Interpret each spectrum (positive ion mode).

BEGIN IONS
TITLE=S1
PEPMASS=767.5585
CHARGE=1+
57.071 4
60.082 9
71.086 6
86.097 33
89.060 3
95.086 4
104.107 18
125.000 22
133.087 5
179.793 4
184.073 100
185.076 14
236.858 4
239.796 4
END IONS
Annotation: Fragments with one fitting formula: 104.107 C5H14NO+, 86.097 C5H12N+, 71.086 C5H11+. Possible markers: 104.107 (choline). Eluted at 19.4 min.

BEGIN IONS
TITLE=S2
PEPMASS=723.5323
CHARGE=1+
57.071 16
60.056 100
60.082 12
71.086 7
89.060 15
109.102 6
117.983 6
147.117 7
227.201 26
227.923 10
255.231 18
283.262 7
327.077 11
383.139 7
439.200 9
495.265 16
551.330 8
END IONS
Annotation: Fragments with one fitting formula: 147.117 C11H15+, 109.102 C8H13+, 89.060 C4H9O2+. Eluted at 19.4 min.

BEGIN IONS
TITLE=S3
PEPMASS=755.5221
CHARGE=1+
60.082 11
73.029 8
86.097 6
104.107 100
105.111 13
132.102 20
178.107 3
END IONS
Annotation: Fragments with one fitting formula: 104.107 C5H14NO+, 86.097 C5H12N+, 73.029 C3H5O2+. Possible markers: 104.107 (choline). Eluted at 19.5 min.

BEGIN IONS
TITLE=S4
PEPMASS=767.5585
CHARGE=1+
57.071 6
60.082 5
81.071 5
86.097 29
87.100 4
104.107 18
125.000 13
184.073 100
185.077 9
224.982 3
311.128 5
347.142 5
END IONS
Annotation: Fragments with one fitting formula: 104.107 C5H14NO+, 86.097 C5H12N+. Possible markers: 104.107 (choline). Eluted at 19.5 min.

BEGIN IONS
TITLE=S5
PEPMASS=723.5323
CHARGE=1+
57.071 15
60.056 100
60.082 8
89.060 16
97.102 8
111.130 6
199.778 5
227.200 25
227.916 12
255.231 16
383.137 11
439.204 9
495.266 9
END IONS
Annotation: Fragments with one fitting formula: 97.102 C7H13+, 89.060 C4H9O2+. Possible markers: 89.060 (polyethylene glycol unit). Eluted at 19.5 min.

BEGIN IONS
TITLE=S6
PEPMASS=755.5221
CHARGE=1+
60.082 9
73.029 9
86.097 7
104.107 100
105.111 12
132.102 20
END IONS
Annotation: Fragments with one fitting formula: 104.107 C5H14NO+, 86.097 C5H12N+, 73.029 C3H5O2+. Possible markers: 104.107 (choline). Eluted at 19.5 min.

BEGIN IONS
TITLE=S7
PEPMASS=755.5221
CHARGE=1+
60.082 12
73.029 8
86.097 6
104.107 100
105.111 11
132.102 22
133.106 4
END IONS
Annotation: Fragments with one fitting formula: 104.107 C5H14NO+, 86.097 C5H12N+, 73.029 C3H5O2+. Possible markers: 104.107 (choline). Eluted at 19.5 min.

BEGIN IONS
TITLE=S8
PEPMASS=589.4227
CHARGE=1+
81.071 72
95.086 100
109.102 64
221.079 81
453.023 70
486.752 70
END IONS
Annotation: Likely formula C32H63O8P ([M+H-H2O]+, ion C32H62O7P+). This scan alone may not settle the call. Confidence 0.76. Eluted at 19.5 min.
Peak assignments: m/z 109.102 C8H13+; m/z 95.086 C7H11+; m/z 81.071 C6H9+

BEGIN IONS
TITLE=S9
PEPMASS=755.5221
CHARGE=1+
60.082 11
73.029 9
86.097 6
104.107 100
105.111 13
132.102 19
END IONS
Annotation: Fragments with one fitting formula: 104.107 C5H14NO+, 86.097 C5H12N+, 73.029 C3H5O2+. Possible markers: 104.107 (choline). Eluted at 19.5 min.

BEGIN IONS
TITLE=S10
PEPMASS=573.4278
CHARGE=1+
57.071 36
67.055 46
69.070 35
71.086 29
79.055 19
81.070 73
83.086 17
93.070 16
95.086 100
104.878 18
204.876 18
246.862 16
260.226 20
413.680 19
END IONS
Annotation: Fragments with one fitting formula: 95.086 C7H11+, 93.070 C7H9+, 83.086 C6H11+, 81.070 C6H9+, 71.086 C5H11+, 69.070 C5H9+. Eluted at 19.6 min.

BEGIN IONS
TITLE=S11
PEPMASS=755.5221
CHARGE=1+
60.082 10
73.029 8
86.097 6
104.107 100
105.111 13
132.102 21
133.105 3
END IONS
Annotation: Fragments with one fitting formula: 104.107 C5H14NO+, 86.097 C5H12N+, 73.029 C3H5O2+. Possible markers: 104.107 (choline). Eluted at 19.6 min.

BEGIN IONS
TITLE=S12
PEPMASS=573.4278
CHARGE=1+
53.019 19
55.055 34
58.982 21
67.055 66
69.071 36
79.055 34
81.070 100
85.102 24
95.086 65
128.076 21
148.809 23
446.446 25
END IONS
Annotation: Fragments with one fitting formula: 95.086 C7H11+, 85.102 C6H13+, 81.070 C6H9+, 79.055 C6H7+, 69.071 C5H9+. Eluted at 19.7 min.

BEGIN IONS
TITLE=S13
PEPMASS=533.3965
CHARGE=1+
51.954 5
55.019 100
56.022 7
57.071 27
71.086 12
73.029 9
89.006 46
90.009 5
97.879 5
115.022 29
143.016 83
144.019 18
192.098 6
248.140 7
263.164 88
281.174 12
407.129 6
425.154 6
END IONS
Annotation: Fragments with one fitting formula: 73.029 C3H5O2+, 71.086 C5H11+. Eluted at 19.7 min.

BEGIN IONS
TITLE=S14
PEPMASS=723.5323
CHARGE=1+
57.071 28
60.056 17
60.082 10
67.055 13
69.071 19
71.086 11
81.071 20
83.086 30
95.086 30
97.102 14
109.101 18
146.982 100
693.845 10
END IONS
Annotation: Fragments with one fitting formula: 109.101 C8H13+, 97.102 C7H13+, 95.086 C7H11+, 83.086 C6H11+, 81.071 C6H9+, 67.055 C5H7+. Eluted at 19.8 min.

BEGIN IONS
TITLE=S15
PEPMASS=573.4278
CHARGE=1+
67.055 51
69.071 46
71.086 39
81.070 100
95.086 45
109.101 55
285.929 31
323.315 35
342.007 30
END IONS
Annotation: Likely formula C37H58O3 ([M+Na]+, ion C37H58NaO3+). This scan alone may not settle the call. Confidence 0.77. Eluted at 19.8 min.
Peak assignments: m/z 109.101 C8H13+; m/z 95.086 C7H11+; m/z 81.070 C6H9+; m/z 71.086 C5H11+; m/z 69.071 C5H9+; m/z 67.055 C5H7+

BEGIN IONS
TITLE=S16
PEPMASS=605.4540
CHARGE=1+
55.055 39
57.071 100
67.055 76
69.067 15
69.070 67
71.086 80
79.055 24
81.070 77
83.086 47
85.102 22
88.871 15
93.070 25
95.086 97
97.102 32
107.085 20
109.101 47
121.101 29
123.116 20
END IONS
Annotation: Fragments with one fitting formula: 121.101 C9H13+, 109.101 C8H13+, 97.102 C7H13+, 95.086 C7H11+, 93.070 C7H9+, 85.102 C6H13+, 83.086 C6H11+, 81.070 C6H9+, 79.055 C6H7+, 71.086 C5H11+, 69.070 C5H9+, 67.055 C5H7+. Eluted at 19.8 min.

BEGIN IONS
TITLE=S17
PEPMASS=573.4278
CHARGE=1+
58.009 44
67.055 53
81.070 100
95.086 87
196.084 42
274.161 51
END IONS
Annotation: Likely formula C37H58O3 ([M+Na]+, ion C37H58NaO3+). This scan alone may not settle the call. Confidence 0.79. Eluted at 19.9 min.
Peak assignments: m/z 95.086 C7H11+; m/z 81.070 C6H9+; m/z 67.055 C5H7+

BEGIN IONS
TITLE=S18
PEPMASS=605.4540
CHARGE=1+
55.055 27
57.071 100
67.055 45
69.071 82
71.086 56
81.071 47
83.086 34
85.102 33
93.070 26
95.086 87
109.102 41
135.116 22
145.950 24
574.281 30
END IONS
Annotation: Fragments with one fitting formula: 109.102 C8H13+, 95.086 C7H11+, 93.070 C7H9+, 85.102 C6H13+, 83.086 C6H11+, 81.071 C6H9+, 71.086 C5H11+, 69.071 C5H9+. Eluted at 19.9 min.

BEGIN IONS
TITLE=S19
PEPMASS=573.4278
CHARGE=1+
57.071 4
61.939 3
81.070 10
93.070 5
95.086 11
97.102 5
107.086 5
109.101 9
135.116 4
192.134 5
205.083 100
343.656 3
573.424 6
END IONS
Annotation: Ion formula probably C37H58NaO3+. Eluted at 20.0 min.

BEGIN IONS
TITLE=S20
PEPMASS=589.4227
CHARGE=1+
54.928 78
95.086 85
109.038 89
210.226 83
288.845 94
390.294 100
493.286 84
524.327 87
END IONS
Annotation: Ion formula probably C32H62O7P+. This scan alone may not settle the call. Much of the strong signal is not assigned to this ion. Eluted at 20.0 min.

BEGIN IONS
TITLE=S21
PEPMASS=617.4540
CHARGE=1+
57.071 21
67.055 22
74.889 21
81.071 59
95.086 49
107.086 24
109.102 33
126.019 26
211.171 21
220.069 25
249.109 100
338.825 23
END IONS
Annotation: Fragments with one fitting formula: 126.019 C5H4NO3+, 109.102 C8H13+, 107.086 C8H11+, 95.086 C7H11+, 81.071 C6H9+. Eluted at 20.0 min.

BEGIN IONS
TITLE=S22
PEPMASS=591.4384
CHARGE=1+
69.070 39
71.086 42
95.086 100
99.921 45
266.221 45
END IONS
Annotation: Ion formula probably C37H60NaO4+. This ion alone may not settle the call. Confidence 0.53. Eluted at 20.1 min.
Peak assignments: m/z 95.086 C7H11+; m/z 71.086 C5H11+; m/z 69.070 C5H9+

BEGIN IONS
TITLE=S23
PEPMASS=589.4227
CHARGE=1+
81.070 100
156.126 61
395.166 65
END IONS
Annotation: Ion formula probably C32H62O7P+. This scan alone may not settle the call. Eluted at 20.2 min.

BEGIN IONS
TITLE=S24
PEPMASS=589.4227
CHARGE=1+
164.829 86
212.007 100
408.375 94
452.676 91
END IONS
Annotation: Ion formula probably C32H62O7P+. This scan alone may not settle the call. Eluted at 20.2 min.

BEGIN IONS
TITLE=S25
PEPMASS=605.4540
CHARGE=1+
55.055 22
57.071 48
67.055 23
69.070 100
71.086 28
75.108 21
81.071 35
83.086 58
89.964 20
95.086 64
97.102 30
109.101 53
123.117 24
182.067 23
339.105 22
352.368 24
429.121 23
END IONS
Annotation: Candidate ion formulas, none certain: C33H66O7P+ (score 0.64, explains 55%). Top candidate: [M+H]+ of C33H65O7P. Assuming C33H66O7P+: main product ions: 123.117 C9H15+, 109.101 C8H13+, 97.102 C7H13+, 95.086 C7H11+, 83.086 C6H11+, 81.071 C6H9+, 71.086 C5H11+, 69.070 C5H9+, 67.055 C5H7+, 57.071 C4H9+, 55.055 C4H7+. Eluted at 20.2 min.

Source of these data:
Species: Homo sapiens
Instrument: Q Exactive Plus
Study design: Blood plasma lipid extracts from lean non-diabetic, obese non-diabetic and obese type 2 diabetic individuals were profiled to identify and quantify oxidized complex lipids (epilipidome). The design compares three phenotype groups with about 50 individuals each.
Extract: MTBE/methanol
Material: blood plasma
Project: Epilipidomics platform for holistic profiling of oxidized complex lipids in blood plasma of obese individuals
